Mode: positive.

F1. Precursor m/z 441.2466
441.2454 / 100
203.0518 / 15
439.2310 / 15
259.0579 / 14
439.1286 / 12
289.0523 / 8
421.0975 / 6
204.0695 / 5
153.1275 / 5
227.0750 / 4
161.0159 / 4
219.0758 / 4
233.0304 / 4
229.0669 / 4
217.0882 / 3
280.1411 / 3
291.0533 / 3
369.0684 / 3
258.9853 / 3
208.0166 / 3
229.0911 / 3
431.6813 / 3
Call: Best ion formula, uncertain: C21H38NaO8+. Eluted at 2.0 min.

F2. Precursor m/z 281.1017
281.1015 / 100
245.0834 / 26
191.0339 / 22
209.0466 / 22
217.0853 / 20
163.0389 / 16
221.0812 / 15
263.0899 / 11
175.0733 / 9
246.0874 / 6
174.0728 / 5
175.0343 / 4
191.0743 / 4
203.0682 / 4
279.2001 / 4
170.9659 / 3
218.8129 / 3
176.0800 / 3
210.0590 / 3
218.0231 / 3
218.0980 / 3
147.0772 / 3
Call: Best ion formula, uncertain: C14H17O6+. This scan alone may not settle the call. Eluted at 2.5 min.

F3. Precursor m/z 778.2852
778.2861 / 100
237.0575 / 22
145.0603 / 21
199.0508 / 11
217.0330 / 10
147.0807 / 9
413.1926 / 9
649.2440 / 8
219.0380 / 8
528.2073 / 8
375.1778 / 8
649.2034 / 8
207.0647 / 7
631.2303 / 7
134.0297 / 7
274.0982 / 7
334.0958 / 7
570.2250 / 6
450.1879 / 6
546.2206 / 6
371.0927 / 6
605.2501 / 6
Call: Mass differences fit C5H7NO3 to 649.2440. Low-mass fragments fit 145.0603 C5H9N2O3+. Eluted at 2.7 min.

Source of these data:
Species: Citrus sinensis
MS platform: maXis 4G
Preparation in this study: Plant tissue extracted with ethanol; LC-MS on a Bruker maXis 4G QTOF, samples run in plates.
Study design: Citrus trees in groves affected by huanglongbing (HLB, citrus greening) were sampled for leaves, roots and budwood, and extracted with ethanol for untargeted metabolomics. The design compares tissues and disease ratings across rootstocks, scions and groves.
Run details: health: Survivor; strain: Parson Brown; material: Roots; hlb disease rating: 2; genotype: rootstock: Sour Orange
Title: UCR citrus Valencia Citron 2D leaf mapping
